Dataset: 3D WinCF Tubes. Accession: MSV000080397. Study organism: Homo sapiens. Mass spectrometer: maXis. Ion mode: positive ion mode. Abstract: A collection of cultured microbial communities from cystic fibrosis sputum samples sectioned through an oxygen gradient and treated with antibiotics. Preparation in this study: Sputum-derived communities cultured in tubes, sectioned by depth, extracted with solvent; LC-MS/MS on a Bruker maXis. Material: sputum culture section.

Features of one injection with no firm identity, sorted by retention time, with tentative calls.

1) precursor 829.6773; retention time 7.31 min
184.074 100
185.076 27
86.092 19
283.125 15
363.290 13
464.319 12
502.048 11
234.730 11
186.168 10
349.228 10
725.556 10
430.160 10
699.315 10
700.309 10
124.997 10 C4HN2O3+
468.028 10
689.635 10
279.973 10
459.304 10
429.002 10
769.479 10
474.211 9
649.395 9
319.260 9
527.931 9
630.595 9
142.124 9 C8H16NO+
463.241 9
525.112 9
184.045 8
632.636 8
658.214 8
506.463 8
527.282 8
548.140 8
566.464 8
Which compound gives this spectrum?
Best ion formula, uncertain: C47H94N2O7P+.

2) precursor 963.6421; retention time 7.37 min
482.326 100
483.328 34
341.306 31
464.314 24
342.305 16
484.329 11
421.271 8
364.282 7 C22H38NO3+
233.183 6
504.309 5
483.388 5
666.477 5 C34H68NO11+
465.316 4
814.871 4
118.947 4
124.014 4 C2H7NO3P+
506.316 4
198.048 4
341.349 4
342.347 4
479.346 4
466.310 4
484.361 4
725.547 4
142.024 3
149.155 3
626.208 3
486.319 3
114.850 3
482.658 3
422.296 3
482.403 3
623.426 3
184.067 3
297.979 3
234.186 3
Best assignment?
Best ion formula, uncertain: C46H97N2O14P2+. This scan alone may not settle the call.

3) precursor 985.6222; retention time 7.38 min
504.307 100
505.310 54
461.262 27
365.286 10
506.311 9
462.271 8
809.591 7
364.292 6
645.193 6
363.207 6
787.448 6
505.393 6
541.339 5
526.285 5
184.075 5
486.303 5
491.702 5
644.190 5
528.292 5
641.492 5
86.033 5
374.169 5
320.227 5
444.257 5
499.171 5
584.226 5 C20H44NO14P2+
728.532 5
291.169 5
482.323 5
204.086 5 C8H14NO5+
173.016 5
180.140 5
504.412 5
513.408 5
521.284 4
547.368 4
Identity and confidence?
Best ion formula, uncertain: C46H96N2NaO14P2+. This scan alone may not settle the call.

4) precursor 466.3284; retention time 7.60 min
294.316 100 C20H40N+ (C3H9O6P lost)
312.327 66 C20H42NO+ (C3H7O5P lost)
295.316 55
339.221 20
168.037 18
151.009 18
183.113 17 C7H20O3P+
313.329 15
449.321 15
392.290 14 C20H43NO4P+ (C3H6O2 lost)
120.078 14
84.080 13 C5H10N+
97.104 13
184.070 13
155.009 12 C3H8O5P+
164.928 12
99.045 12
81.071 12 C6H9+
131.051 12
98.984 12 H4O4P+
192.039 11
466.335 11
422.202 11
167.043 11
375.238 11
298.112 10
170.870 10
212.125 10
216.145 9
447.360 9
464.293 9
189.141 9
109.099 9
210.971 9
294.369 8
463.407 8
Best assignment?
A weak lead: LPE O-18:1, C23H48NO6P, [M+H]+.

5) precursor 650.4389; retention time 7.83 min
184.073 100
647.335 15
185.079 10
184.118 9
650.442 8 C33H65NO9P+ (precursor)
391.298 8 C21H44O4P+
231.135 8
324.993 8
218.152 8 C14H20NO+
101.076 8
240.133 8 C9H23NO4P+
180.155 7
345.239 7 C22H33O3+
307.176 7
125.003 7
648.493 7
256.944 7
264.261 7
355.201 7
186.966 6
233.064 6
124.038 6 C6H6NO2+
395.308 6
87.102 6
322.243 6
510.443 6
169.098 6 C6H18O3P+
349.280 6
537.441 6
609.369 6
172.136 5
266.281 5
339.288 5 C21H39O3+
351.248 5
390.292 5
437.148 5
What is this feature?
Likely the lipid PC 25:1;O (C33H64NO9P, [M+H]+).

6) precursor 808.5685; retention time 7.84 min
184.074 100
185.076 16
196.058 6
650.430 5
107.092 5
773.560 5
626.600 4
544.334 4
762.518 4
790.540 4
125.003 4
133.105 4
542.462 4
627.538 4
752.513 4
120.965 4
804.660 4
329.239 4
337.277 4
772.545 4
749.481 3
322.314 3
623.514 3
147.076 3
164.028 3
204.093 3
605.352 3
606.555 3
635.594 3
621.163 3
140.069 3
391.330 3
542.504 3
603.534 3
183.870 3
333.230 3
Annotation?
Likely formula C42H82NO11P ([M+H]+, ion C42H83NO11P+). Likely class: Glycerophospholipids.
Chance of each structure: 0.44 CCCCCCCCCCCCCCCC(=O)OCC(COP(=O)([O-])OCC[N+](C)(C)C)OC(=O)CCCCCCCC1OOC(CCCCCCCC)O1 as [M+H]+; 0.08 CCCCCCCCCCCCCCCC(=O)OCC(COP(=O)(O)OCC[N+](C)(C)C)OC(=O)CCCCCCCC1OOOC1CCCCCCCC as [M]+; 0.48 not listed

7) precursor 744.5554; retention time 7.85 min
184.072 100
603.539 35
605.551 24 C39H73O4+ (C2H6NO4P lost)
151.144 19
604.529 16 C38H70NO4+ (C3H9O4P lost)
606.545 15 C38H72NO4+ (C3H7O4P lost)
601.512 15
267.707 12
423.077 12
557.609 11
392.266 11
302.200 11
369.240 10
463.210 10
491.278 10 C24H44O8P+
529.068 10
602.186 10
443.237 10
559.488 10
177.111 10
141.064 10
421.219 10
421.288 9
263.237 9 C18H31O+
434.222 9
437.297 9
626.421 9
631.176 9
203.050 9
341.294 9
577.515 9 C37H69O4+ (C4H10NO4P lost)
121.968 8
312.280 8
647.097 8
247.236 8
284.833 8
What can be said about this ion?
Best ion formula, uncertain: C41H79NO8P+. Likely class: Glycerophospholipids.

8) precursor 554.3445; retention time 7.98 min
369.337 100 C23H45O3+ (C3H8NO6P lost)
370.340 28
173.022 18
155.008 14
215.944 10
225.031 9
261.222 9 C18H29O+
371.780 9
242.034 9
382.353 9
393.329 9
88.038 8 C3H6NO2+
372.382 8 C23H50NO2+ (C3H3O7P lost)
174.055 8 C10H8NO2+
184.085 8
341.224 8
397.389 8
193.198 8
371.342 8
449.966 8
511.246 8
296.330 8 C20H42N+
215.179 7 C16H23+
270.315 7 C18H40N+
400.215 7
125.125 7
130.126 7
383.348 7 C24H47O3+ (C2H6NO6P lost)
343.232 7
142.026 7 C2H9NO4P+
159.111 7
380.202 7
382.328 7 C23H44NO3+ (C3H9O6P lost)
552.499 7
111.127 6
117.052 6
What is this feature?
Best ion formula, uncertain: C26H53NO9P+. Likely class: Glycerophospholipids.

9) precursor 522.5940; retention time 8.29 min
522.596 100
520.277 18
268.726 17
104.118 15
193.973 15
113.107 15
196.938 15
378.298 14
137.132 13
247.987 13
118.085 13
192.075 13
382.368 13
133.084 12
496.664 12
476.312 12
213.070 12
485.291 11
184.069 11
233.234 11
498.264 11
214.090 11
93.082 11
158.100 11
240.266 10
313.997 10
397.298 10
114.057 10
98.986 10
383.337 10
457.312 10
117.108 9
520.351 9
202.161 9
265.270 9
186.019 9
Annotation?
Best ion formula, uncertain: C36H76N+. This scan alone may not settle the call. Some main peaks are unassigned, so the spectrum may be mixed.

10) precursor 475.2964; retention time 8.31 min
251.044 100 C12H12O4P+
307.110 58 C16H20O4P+ (C12H24 lost)
363.171 49 C20H28O4P+ (C8H16 lost)
364.174 16
308.113 12
256.259 12
209.079 12
111.043 10
364.074 10
473.323 10
143.068 9
300.023 9
93.069 9 C7H9+
419.234 9 C24H36O4P+ (C4H8 lost)
269.208 9
243.202 9
252.056 9
307.005 8
363.229 8
252.957 8
331.226 8
249.149 8
150.129 8
240.263 8
366.164 8
253.059 7
293.088 7
365.174 7
473.416 7
81.073 7
185.077 7
421.256 7
105.074 6
143.976 6
351.121 6
306.072 6
What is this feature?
Best ion formula, uncertain: C28H44O4P+. Likely class: Organic phosphoric acids and derivatives.
Chance of each structure for C28H43O4P [M+H]+: 0.38 CC(C)(C)CC(C)(C)c1ccc(OP(=O)(O)Oc2ccc(C(C)(C)CC(C)(C)C)cc2)cc1; 0.09 bis(4-tert-butylphenyl) 2-ethylhexyl phosphate, CCCCC(CC)COP(=O)(Oc1ccc(C(C)(C)C)cc1)Oc1ccc(C(C)(C)C)cc1; 0.05 bis(2,4-ditert-butylphenyl) hydrogen phosphate, CC(C)(C)c1ccc(OP(=O)(O)Oc2ccc(C(C)(C)C)cc2C(C)(C)C)c(C(C)(C)C)c1; 0.48 not listed

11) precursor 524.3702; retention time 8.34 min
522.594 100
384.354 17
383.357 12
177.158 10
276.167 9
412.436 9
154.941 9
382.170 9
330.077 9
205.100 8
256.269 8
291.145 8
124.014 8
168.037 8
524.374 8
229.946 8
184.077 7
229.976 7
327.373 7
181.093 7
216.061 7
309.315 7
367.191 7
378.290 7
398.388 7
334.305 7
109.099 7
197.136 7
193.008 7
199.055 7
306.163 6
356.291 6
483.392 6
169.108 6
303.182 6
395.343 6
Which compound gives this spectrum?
Best ion formula, uncertain: C26H55NO7P+. Some main peaks are unassigned, so the spectrum may be mixed.

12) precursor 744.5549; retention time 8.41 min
184.073 100
603.528 28
601.515 16 C39H69O4+ (C2H10NO4P lost)
186.070 13
282.281 10
602.517 9
604.548 9
155.018 7
561.497 7
137.130 7
147.185 7
600.494 7
161.129 7
99.119 6
339.293 6
95.088 6
599.497 6
605.556 6
621.614 6
596.871 6
89.059 6
313.285 6 C23H37+
545.898 6
701.302 6
544.506 5 C36H66NO2+
107.086 5 C8H11+
388.022 5
109.099 5
339.332 5
124.994 5
185.074 5
565.802 5
120.962 5
306.284 5
309.315 5 C21H41O+
607.540 5 C35H76O5P+ (C6H3NO3 lost)
Identity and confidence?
Best ion formula, uncertain: C41H79NO8P+. Likely class: Glycerophospholipids.

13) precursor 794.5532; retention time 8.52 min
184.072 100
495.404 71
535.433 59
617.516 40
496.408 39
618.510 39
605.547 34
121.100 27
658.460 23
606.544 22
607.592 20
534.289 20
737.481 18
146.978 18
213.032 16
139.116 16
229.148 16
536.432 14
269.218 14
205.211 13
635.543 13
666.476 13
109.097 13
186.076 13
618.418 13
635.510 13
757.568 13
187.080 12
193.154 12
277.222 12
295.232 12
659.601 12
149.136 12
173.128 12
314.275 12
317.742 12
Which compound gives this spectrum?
No confident match or formula.

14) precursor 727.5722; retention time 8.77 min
184.073 100
666.475 55
542.491 52 C36H64NO2+ (C5H16NO4P lost)
667.493 37
146.979 37
544.509 36 C36H66NO2+ (C5H14NO4P lost)
725.562 34
727.567 34
545.502 33
668.502 32 C38H71NO6P+ (C3H9N lost)
95.088 29
591.532 26
361.274 24
543.488 24
585.487 23
339.292 20
375.219 19
104.108 17
327.241 17
670.505 16
306.278 16 C20H36NO+
545.404 15 C29H58N2O5P+ (C12H22O lost)
203.183 15
520.521 14
682.516 14 C39H73NO6P+ (C2H7N lost)
505.401 14
591.567 14 C39H75O3+ (C2H5N2O3P lost)
616.490 14
267.287 13
328.922 13
583.514 13
451.326 13 C22H48N2O5P+
557.304 13
294.315 13 C20H40N+
588.562 13
610.837 13
What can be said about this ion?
A weak lead: SM 36:3;O2, C41H79N2O6P, [M+H]+. This scan alone may not settle the call.

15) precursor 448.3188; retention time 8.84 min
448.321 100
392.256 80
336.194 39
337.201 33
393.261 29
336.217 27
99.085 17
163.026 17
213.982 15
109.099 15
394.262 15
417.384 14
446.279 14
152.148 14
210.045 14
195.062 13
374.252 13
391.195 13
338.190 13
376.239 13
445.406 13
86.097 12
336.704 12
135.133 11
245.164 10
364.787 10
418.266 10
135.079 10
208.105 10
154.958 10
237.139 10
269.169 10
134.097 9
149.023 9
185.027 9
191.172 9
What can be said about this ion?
Mass differences fit C4H8 to 392.256. Small ions: 134.097 C9H12N+, 86.097 C5H12N+. Commonly read as 86.097 (leucine or isoleucine immonium), though other structures fit.

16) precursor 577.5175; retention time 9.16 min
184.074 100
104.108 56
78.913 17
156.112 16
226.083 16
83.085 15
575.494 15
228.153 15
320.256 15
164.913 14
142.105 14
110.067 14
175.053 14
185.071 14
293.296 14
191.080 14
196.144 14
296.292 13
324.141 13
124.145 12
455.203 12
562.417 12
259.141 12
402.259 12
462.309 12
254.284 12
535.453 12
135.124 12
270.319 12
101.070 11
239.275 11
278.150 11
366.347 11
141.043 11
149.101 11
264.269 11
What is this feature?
Small ions: 104.108 C5H14NO+, 101.070 C4H9N2O+, 83.085 C6H11+. Commonly read as 104.108 (choline), though other structures fit.
